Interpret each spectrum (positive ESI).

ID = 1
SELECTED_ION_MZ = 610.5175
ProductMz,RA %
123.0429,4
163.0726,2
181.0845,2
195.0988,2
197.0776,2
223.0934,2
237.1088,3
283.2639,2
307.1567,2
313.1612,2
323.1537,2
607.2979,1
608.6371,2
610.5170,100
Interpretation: Ion formula probably C38H69NNaO3+. This ion alone may not settle the call. Retention 723 s.

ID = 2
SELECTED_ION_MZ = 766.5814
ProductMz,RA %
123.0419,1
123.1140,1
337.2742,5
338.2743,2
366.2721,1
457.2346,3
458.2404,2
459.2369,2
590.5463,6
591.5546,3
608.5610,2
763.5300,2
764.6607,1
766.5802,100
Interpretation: Composition C42H81NNaO9+; not identified further. This ion alone may not settle the call. Retention 645 s.

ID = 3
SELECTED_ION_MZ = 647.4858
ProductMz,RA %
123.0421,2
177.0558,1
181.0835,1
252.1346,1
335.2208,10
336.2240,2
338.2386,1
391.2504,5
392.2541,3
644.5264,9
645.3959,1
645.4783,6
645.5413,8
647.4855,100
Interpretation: Ion formula probably C37H68NaO7+. This scan alone may not settle the call. Retention 612 s.

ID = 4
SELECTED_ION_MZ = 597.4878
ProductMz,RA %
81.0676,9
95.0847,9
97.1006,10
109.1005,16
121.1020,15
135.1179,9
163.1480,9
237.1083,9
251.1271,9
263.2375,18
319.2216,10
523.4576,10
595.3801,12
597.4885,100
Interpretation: Ion formula probably C39H65O4+. Retention 598 s.

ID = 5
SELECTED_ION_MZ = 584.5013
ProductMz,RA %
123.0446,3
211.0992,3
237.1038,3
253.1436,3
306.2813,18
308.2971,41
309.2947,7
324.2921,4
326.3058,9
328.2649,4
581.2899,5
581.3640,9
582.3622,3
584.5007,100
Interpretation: Ion formula probably C36H67NNaO3+. This ion alone may not settle the call. Retention 722 s.

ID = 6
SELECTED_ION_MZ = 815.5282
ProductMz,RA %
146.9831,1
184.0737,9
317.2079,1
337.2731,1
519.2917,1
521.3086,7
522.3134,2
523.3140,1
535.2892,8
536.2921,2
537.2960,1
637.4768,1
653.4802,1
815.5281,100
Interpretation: Ion formula probably C44H77N2NaO8P+. This ion alone may not settle the call. Retention 589 s.

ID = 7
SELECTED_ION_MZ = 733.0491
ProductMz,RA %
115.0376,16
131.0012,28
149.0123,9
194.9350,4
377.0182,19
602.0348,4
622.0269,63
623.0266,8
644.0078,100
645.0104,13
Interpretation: Candidate ion formulas, none certain: C17H27N4O24P2+ 0.14. Retention 823 s.

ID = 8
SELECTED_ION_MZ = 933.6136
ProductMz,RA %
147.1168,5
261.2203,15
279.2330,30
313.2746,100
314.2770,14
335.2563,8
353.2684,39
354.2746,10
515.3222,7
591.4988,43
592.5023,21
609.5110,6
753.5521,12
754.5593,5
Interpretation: Neutral losses: C6H12O6 to 753.5521. By mass alone: 147.1168 C11H15+. Retention 590 s.

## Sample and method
Source given for the study: food metagenome
Instrument: maXis
Preparation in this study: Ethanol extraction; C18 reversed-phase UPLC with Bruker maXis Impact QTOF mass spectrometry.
Study design: Untargeted metabolomics of food samples from a human diet study, extracted with ethanol and analysed by LC-MS on a QTOF instrument.
Material: food
Method: C18 RP-UPLC, Bruker maXis Impact QTOF
Extract: ethanol
Title: ONR - Human Diet - QTOF
